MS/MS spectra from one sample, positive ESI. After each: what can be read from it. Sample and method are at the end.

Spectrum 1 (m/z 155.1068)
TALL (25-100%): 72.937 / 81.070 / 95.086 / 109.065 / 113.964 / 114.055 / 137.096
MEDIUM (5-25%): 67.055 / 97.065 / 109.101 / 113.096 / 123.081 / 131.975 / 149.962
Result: Likely formula C9H14O2 ([M+H]+, ion C9H15O2+). Retention time: 107 s.

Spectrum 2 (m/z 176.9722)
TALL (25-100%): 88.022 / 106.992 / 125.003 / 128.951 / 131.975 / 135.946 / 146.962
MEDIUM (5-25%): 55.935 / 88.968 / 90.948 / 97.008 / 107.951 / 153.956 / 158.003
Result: Reads as inorganic or metal-containing ion. Retention time: 117 s.

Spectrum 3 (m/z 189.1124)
TALL (25-100%): 59.050 [C3H7O+] / 85.065 [C5H9O+] / 127.076 [C7H11O2+] / 155.070 [C8H11O3+] / 173.081 [C8H13O4+]
MEDIUM (5-25%): 71.049 [C4H7O+] / 72.081 / 81.070 [C6H9+] / 95.085 [C7H11+] / 101.060 [C5H9O2+] / 109.065 [C7H9O+] / 113.060 [C6H9O2+] / 131.070 [C6H11O3+] / 162.055
Result: Ion formula probably C9H17O4+. This scan alone may not settle the call. Retention time: 113 s.

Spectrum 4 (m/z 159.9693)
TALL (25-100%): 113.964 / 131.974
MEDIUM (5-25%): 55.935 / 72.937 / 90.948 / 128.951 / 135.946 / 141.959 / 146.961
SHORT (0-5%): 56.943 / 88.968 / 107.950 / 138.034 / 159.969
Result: Reads as inorganic or metal-containing ion. Retention time: 110 s.

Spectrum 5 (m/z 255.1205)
TALL (25-100%): 123.042 [C5H8NaO2+] / 123.081 / 181.084 [C8H14NaO3+] / 255.120 [precursor]
MEDIUM (5-25%): 89.060 [C4H9O2+] / 91.889 / 99.044 [C5H7O2+] / 101.060 [C5H9O2+] / 111.080 [C7H11O+] / 121.101 / 133.086 [C6H13O3+] / 137.058 [C6H10NaO2+] / 181.050 / 239.150
Result: Ion formula probably C11H20NaO5+. Retention time: 115 s.

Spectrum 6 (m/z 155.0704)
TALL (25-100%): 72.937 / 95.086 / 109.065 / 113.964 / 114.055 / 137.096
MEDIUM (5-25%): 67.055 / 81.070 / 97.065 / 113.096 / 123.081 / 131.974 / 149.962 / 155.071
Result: Likely formula C8H10O3 ([M+H]+, ion C8H11O3+). Some main peaks are unassigned, so the spectrum may be mixed. Retention time: 106 s.

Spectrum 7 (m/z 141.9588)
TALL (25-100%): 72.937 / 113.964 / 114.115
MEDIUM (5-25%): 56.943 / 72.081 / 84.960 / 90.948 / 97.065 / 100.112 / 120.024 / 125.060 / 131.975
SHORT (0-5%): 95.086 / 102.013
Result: Reads as inorganic or metal-containing ion. Retention time: 108 s.

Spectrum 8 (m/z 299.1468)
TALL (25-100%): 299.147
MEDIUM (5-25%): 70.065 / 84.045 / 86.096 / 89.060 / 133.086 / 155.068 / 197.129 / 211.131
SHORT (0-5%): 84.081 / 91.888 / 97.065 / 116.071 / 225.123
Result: Small ions: 133.086 C6H13O3+, 116.071 C5H10NO2+, 97.065 C6H9O+, 89.060 C4H9O2+, 86.096 C5H12N+, 84.081 C5H10N+, 84.045 C4H6NO+, 70.065 C4H8N+. Possible markers: 133.086 (polyethylene glycol unit), 89.060 (polyethylene glycol unit), 86.096 (leucine or isoleucine immonium). No confident formula. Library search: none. Retention time: 115 s.

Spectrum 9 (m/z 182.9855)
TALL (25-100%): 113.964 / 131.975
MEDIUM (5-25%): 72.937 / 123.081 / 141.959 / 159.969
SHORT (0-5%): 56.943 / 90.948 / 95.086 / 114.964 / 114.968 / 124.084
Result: Reads as inorganic or metal-containing ion. Retention time: 112 s.

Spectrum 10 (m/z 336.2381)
TALL (25-100%): 95.085 [C7H11+] / 97.065 [C6H9O+] / 101.060 [C5H9O2+] / 115.076 [C6H11O2+] / 123.081 / 137.096 [C9H13O+] / 155.107 [C9H15O2+]
MEDIUM (5-25%): 55.055 [C4H7+] / 59.050 [C3H7O+] / 73.065 [C4H9O+] / 113.096 [C7H13O+] / 121.102 / 124.084 / 141.091 [C8H13O2+]
Result: Likely formula C16H30O6 ([M+NH4]+, ion C16H34NO6+). Retention time: 113 s.

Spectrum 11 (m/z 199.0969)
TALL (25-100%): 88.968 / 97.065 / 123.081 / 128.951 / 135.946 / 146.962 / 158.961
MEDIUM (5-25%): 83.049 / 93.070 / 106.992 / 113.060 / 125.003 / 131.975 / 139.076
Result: Ion formula probably C10H15O4+. Some main peaks are unassigned, so the spectrum may be mixed. Retention time: 105 s.

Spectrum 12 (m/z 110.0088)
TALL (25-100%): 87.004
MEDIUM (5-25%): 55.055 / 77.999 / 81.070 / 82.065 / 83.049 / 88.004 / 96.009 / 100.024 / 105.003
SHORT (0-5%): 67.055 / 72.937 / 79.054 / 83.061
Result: Likely magnesium adduct ion: MgC3H4NO2+. Retention time: 113 s.

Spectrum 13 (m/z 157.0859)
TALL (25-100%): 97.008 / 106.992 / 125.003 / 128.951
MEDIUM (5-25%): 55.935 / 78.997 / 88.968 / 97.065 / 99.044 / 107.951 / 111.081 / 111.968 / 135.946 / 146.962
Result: Ion formula probably C8H13O3+. Some main peaks are unassigned, so the spectrum may be mixed. Retention time: 117 s.

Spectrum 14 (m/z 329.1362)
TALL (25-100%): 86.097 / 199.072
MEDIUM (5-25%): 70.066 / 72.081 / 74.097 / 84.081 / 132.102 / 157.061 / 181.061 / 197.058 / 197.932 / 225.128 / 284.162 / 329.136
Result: Small ions: 157.061 C6H9N2O3+, 132.102 C6H14NO2+, 86.097 C5H12N+, 84.081 C5H10N+, 74.097 C4H12N+, 72.081 C4H10N+, 70.066 C4H8N+. Possible markers: 86.097 (leucine or isoleucine immonium). No confident formula. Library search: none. Retention time: 117 s.

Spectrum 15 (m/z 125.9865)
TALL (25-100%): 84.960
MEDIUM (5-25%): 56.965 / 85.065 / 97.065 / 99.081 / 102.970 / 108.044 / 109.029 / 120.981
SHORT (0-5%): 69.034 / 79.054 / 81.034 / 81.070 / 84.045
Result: Likely calcium adduct ion: CaC3H4NO2+. Retention time: 103 s.

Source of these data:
Organism or sample type: Mus musculus
MS platform: Q Exactive
Study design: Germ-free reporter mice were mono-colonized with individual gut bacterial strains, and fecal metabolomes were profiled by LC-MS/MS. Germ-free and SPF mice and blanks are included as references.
Material: feces
Treatment: mono-colonized with Klebsiella sp
Dataset: Mono-Colonized GF Reporter Mice
Repository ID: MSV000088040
